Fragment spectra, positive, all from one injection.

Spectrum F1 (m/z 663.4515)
>50%: m/z 607.388 [C38H56O4P+ loss of C4H8], 663.450 [precursor]
10-50%: m/z 495.263 [C30H40O4P+], 551.327 [C34H48O4P+]
<10%: m/z 327.078, 383.142 [C22H24O4P+], 439.193, 439.214
[M+H]+ of C42H63O4P, probably Tris(2,4-di-tert-butylphenyl)phosphate, CC(C)(C)c1ccc(OP(=O)(Oc2ccc(C(C)(C)C)cc2C(C)(C)C)Oc2ccc(C(C)(C)C)cc2C(C)(C)C)c(C(C)(C)C)c1. (p = 0.76). Eluted at 459 s.
Possible structures for C42H63O4P [M+H]+ (probability): Tris(2,4-di-tert-butylphenyl)phosphate, CC(C)(C)c1ccc(OP(=O)(Oc2ccc(C(C)(C)C)cc2C(C)(C)C)Oc2ccc(C(C)(C)C)cc2C(C)(C)C)c(C(C)(C)C)c1 0.76; none of these 0.24

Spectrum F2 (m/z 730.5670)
>50%: m/z 730.574 [precursor]
10-50%: m/z 339.291, 392.293, 589.556 [C39H73O3+]
<10%: m/z 307.297, 462.289, 712.558
A weak lead: PE O-36:2, C41H80NO7P, [M+H]+. (p = 0.55). Eluted at 464 s.

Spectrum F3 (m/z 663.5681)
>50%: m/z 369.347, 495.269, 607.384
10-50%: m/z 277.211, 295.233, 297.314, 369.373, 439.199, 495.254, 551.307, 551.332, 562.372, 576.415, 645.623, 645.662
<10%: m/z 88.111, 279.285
Composition C45H75O3+; not identified further. A better scan would help confirm this. Eluted at 515 s.

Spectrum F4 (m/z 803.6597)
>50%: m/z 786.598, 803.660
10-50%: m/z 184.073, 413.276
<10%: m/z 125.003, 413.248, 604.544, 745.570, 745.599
Tentative composition C45H92N2O7P+. Eluted at 416 s.

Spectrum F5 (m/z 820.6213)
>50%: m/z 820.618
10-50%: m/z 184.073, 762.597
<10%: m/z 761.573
Tentative composition C48H87NO7P+. Eluted at 429 s.

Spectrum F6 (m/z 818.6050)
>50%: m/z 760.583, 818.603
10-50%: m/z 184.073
Tentative composition C48H85NO7P+. A better scan would help confirm this. Eluted at 400 s.

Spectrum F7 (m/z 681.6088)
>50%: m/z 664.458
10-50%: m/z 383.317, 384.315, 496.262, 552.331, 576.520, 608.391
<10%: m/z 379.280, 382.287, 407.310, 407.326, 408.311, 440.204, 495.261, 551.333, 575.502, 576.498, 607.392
Tentative composition C41H81N2O5+. Another ion of the same compound would help confirm this. Much of the strong signal is not assigned to this ion. Eluted at 514 s.

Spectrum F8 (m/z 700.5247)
>50%: m/z 337.274 [C21H37O3+], 700.523 [precursor]
10-50%: m/z 364.260 [C18H39NO4P+], 559.510 [C37H67O3+]
<10%: m/z 263.235, 266.282, 279.262, 460.283 [C23H43NO6P+], 682.502, 682.522
A weak lead: PE O-34:3, C39H74NO7P, [M+H]+. (p = 0.58). Eluted at 405 s.

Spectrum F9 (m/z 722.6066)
>50%: m/z 369.351 [C27H45+]
10-50%: m/z 319.226 [C20H31O3+], 705.506
<10%: m/z 149.137, 191.179, 231.193, 579.371, 581.532, 607.584 [C43H75O+], 705.484
A weak lead: CE 20:4;O2, C47H76O4, [M+NH4]+. A better scan would help confirm this. (p = 0.52). Eluted at 518 s.

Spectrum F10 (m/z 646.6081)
>50%: m/z 628.602 [C42H78NO2+ loss of H2O]
10-50%: m/z 262.250, 264.268 [C18H34N+], 610.584, 646.608 [precursor]
<10%: m/z 252.268 [C17H34N+], 280.261, 369.347
Tentative composition C42H80NO3+. A better scan would help confirm this. (p = 0.63). Eluted at 493 s.

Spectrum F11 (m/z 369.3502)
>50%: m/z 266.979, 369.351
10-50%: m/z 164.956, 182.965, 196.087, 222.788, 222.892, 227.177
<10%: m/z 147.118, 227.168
Tentative composition C27H45+. A better scan would help confirm this. Much of the strong signal is not assigned to this ion. Eluted at 515 s.

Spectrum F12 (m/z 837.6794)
>50%: m/z 837.679 [precursor]
10-50%: m/z 654.612, 778.604 [C44H86NNaO6P+ loss of C3H9N]
[M+Na]+ of SM 42:1;O2, C47H95N2O6P. (p = 0.94). Eluted at 496 s.

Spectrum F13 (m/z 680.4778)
>50%: m/z 663.451 [C42H64O4P+ loss of NH3]
10-50%: m/z 495.264 [C30H40O4P+], 551.327 [C34H48O4P+], 607.386
<10%: m/z 439.198, 680.480 [precursor]
[M+NH4]+ of C42H63O4P; probably Tris(2,4-di-tert-butylphenyl)phosphate, CC(C)(C)c1ccc(OP(=O)(Oc2ccc(C(C)(C)C)cc2C(C)(C)C)Oc2ccc(C(C)(C)C)cc2C(C)(C)C)c(C(C)(C)C)c1 or a near isomer. (p = 0.78). Eluted at 459 s.
Possible structures for C42H63O4P [M+NH4]+ (probability): Tris(2,4-di-tert-butylphenyl)phosphate, CC(C)(C)c1ccc(OP(=O)(Oc2ccc(C(C)(C)C)cc2C(C)(C)C)Oc2ccc(C(C)(C)C)cc2C(C)(C)C)c(C(C)(C)C)c1 0.39; tris(3,5-ditert-butylphenyl) phosphate, CC(C)(C)c1cc(OP(=O)(Oc2cc(C(C)(C)C)cc(C(C)(C)C)c2)Oc2cc(C(C)(C)C)cc(C(C)(C)C)c2)cc(C(C)(C)C)c1 0.04; none of these 0.57

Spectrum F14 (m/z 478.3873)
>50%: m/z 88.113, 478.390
Composition C29H52NO4+; not identified further. A better scan would help confirm this. Eluted at 454 s.

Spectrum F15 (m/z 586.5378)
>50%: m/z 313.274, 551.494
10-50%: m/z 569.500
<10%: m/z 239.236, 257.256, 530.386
Composition C35H72NO5+; not identified further. Eluted at 477 s.

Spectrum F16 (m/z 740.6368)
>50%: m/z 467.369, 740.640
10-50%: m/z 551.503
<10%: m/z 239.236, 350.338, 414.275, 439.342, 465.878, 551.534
Tentative composition C44H86NO7+. A better scan would help confirm this. Eluted at 508 s.

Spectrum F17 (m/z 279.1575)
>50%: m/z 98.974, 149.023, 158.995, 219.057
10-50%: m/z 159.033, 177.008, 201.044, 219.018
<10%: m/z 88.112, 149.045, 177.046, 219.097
Reads as calcium adduct ion (CaC10H27N2O4+). (p = 0.73). Eluted at 453 s.

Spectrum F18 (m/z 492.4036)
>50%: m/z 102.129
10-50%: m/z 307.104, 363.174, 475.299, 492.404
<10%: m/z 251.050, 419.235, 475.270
Fragments with one fitting formula: 102.129 C6H16N+. Tentative formulas, best first: C30H54NO4+, score 0.39. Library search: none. Eluted at 503 s.

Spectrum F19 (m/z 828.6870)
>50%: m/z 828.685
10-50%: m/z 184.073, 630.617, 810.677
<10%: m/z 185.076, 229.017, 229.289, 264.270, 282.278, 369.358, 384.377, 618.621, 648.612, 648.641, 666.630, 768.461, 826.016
Neutral losses: H2O to 810.677. No formula scored well. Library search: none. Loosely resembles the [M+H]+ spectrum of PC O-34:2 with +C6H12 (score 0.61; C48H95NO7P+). Eluted at 498 s.

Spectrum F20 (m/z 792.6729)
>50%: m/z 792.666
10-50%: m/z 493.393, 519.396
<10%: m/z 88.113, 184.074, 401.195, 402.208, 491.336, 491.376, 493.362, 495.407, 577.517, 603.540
Tentative composition C48H90NO7+. A better scan would help confirm this. Eluted at 516 s.

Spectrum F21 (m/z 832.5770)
>50%: m/z 832.576 [precursor]
10-50%: m/z 649.520, 773.506 [C43H75NaO8P+ loss of C3H9N]
<10%: m/z 146.980, 184.070, 489.230, 627.548, 773.556, 774.595, 810.607, 811.601
Ion C46H84NNaO8P+, likely [M+Na]+ of C46H84NO8P; structure open. (p = 0.77). Eluted at 414 s.

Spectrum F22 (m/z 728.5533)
>50%: m/z 728.556 [precursor]
10-50%: m/z 337.273 [C21H37O3+], 392.291 [C20H43NO4P+], 587.539 [C39H71O3+]
<10%: m/z 263.231, 307.300, 336.193, 339.283, 339.304, 390.289, 460.283 [C23H43NO6P+], 462.291, 466.342, 569.531, 710.548 [C41H77NO6P+ loss of H2O]
A weak lead: PE O-36:3, C41H78NO7P, [M+H]+. (p = 0.52). Eluted at 438 s.

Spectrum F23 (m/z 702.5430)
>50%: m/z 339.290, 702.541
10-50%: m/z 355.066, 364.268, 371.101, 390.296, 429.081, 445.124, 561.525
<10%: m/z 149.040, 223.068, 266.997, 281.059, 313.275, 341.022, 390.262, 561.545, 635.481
Composition C39H77NO7P+; not identified further. Eluted at 431 s.

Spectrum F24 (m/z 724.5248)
>50%: m/z 724.527 [precursor]
10-50%: m/z 361.273 [C23H37O3+], 364.260 [C18H39NO4P+], 583.507 [C39H67O3+]
<10%: m/z 119.086, 203.179 [C15H23+], 266.286, 269.225, 279.270, 330.279, 438.296, 484.281 [C25H43NO6P+], 706.511
A weak lead: PE O-36:5, C41H74NO7P, [M+H]+. (p = 0.59). Eluted at 403 s.

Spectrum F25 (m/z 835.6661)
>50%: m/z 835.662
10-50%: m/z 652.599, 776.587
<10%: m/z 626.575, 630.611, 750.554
Tentative composition C47H93N2NaO6P+. Eluted at 462 s.

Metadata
Sample metadata: run type: pooled QC
Study: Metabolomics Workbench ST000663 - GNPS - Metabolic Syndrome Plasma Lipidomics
Keywords: Metabolomics Workbench, ST000663, MS analysis
